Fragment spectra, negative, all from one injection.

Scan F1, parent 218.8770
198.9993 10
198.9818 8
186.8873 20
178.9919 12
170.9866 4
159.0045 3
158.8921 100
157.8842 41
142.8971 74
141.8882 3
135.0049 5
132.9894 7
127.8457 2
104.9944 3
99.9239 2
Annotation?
Reads as inorganic or metal-containing ion. RT = 5.9 min Energy setting: 40.

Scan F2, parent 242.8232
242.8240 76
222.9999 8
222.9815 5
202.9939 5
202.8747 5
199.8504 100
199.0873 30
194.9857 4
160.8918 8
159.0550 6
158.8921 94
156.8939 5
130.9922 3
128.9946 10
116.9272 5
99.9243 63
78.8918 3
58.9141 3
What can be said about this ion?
Reads as inorganic or metal-containing ion. The spectrum may be mixed. RT = 5.3 min Energy setting: 40.

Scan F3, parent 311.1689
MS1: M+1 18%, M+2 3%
311.1687 100 C17H27O3S- precursor
306.2734 1
298.2522 1
290.9898 1
250.9939 2
239.0753 1
216.0089 2
202.9928 1
198.0345 1
197.0271 5 C9H9O3S-
184.0188 2
183.0113 48 C8H7O3S-
170.0030 1
152.1575 1
119.0487 1
118.9227 1
114.1180 1
79.9558 1
Best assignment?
Best ion formula, uncertain: C17H27O3S-. The call may need more than this one scan. RT = 5.6 min Energy setting: 40.
Candidates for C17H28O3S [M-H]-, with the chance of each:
- 4-undecan-3-ylbenzenesulfonic acid, CCCCCCCCC(CC)c1ccc(S(=O)(=O)O)cc1 (9%)
- 4-undecan-6-ylbenzenesulfonic acid, CCCCCC(CCCCC)c1ccc(S(=O)(=O)O)cc1 (8%)
- C11-LAS, CCCCCCC(CCCC)c1ccc(S(=O)(=O)O)cc1 (5%)
- 4-undecan-2-ylbenzenesulfonic acid, CCCCCCCCCC(C)c1ccc(S(=O)(=O)O)cc1 (5%)
- not listed (73%)

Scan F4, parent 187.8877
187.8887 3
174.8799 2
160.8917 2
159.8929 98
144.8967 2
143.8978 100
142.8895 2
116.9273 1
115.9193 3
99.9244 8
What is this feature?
Reads as inorganic or metal-containing ion. RT = 6.0 min Energy setting: 40.

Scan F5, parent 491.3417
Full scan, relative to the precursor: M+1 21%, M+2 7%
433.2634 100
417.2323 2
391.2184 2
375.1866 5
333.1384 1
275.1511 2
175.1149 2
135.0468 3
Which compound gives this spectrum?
Candidate ion formulas, none certain: C26H51O6S- (48% of fragment height). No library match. RT = 5.7 min Energy setting: 40.

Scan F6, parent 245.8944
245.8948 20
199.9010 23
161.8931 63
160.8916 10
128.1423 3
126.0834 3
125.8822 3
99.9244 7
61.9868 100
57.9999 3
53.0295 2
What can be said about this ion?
Reads as inorganic or metal-containing ion. RT = 5.5 min Energy setting: 40.

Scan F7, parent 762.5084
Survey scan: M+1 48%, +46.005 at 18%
762.5073 16 C43H73NO8P- precursor
658.1851 4
322.8860 4
303.2329 81 C20H31O2-
279.2327 85 C18H31O2-
259.2435 8 C19H31-
253.2182 5
119.9149 4
96.9773 4
78.9574 20
61.9868 100
59.0121 3
54.0011 3
Best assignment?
The ion is C43H73NO8P-. Likely class: Glycerophospholipids. RT = 5.6 min Energy setting: 40.

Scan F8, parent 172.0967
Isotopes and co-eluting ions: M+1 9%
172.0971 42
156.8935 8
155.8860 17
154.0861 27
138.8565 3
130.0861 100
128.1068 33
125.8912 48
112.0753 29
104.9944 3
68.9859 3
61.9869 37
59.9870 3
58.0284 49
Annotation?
Best ion formula, uncertain: C8H14NO3-. RT = 5.7 min Energy setting: 40.

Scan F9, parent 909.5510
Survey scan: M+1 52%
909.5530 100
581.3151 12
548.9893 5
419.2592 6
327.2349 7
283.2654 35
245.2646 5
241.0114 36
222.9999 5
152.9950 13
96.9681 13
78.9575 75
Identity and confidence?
The ion is C49H82O13P-. A better scan would help confirm this. RT = 5.9 min Energy setting: 40.

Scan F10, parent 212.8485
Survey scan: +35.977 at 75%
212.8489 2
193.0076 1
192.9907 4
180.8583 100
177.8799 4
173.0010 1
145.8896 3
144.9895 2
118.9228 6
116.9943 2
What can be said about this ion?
Reads as inorganic or metal-containing ion. RT = 5.3 min Energy setting: 40.

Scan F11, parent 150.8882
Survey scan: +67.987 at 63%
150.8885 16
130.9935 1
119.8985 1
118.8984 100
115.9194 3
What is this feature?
Reads as inorganic or metal-containing ion. A better scan would help confirm this. RT = 6.0 min Energy setting: 40.

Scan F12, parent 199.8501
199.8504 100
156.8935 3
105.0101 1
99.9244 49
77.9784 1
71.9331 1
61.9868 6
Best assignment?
Reads as inorganic or metal-containing ion. RT = 5.7 min Energy setting: 40.

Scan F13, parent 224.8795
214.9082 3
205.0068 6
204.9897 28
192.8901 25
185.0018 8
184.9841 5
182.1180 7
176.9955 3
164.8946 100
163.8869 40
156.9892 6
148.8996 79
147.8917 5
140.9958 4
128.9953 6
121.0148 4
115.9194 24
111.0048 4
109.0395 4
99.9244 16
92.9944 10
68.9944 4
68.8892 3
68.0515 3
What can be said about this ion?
Reads as inorganic or metal-containing ion. The spectrum may be mixed. RT = 6.0 min Energy setting: 40.

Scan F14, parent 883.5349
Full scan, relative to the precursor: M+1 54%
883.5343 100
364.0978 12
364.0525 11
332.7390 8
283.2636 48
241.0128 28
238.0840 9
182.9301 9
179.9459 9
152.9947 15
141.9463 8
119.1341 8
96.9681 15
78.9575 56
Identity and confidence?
The ion is C47H80O13P-. RT = 5.3 min Energy setting: 40.

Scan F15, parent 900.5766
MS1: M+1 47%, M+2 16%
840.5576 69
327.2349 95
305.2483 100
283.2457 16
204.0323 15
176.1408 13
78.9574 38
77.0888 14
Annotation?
The ion is C51H83NO10P-. A better scan would help confirm this. RT = 5.3 min Energy setting: 40.

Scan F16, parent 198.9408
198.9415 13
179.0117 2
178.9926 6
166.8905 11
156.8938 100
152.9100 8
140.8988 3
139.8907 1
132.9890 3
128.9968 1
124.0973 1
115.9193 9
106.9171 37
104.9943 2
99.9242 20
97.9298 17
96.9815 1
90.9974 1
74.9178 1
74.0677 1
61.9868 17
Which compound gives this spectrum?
Reads as inorganic or metal-containing ion. The spectrum may be mixed. RT = 5.6 min Energy setting: 40.

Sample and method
Organism or sample type: Mus musculus
MS platform: Thermo Q Exactive Plus Orbitrap
Sample metadata: genotype: Fgf21 floxed control (wild type); time: 8 weeks post-surgery; material: heart; method: negative ion mode, reversed phase C18; treatment: transverse aortic constriction; chromatography: Reversed phase; ACQUITY UPLC CSH C18 (100 x 2.1mm,1.7um)
Title: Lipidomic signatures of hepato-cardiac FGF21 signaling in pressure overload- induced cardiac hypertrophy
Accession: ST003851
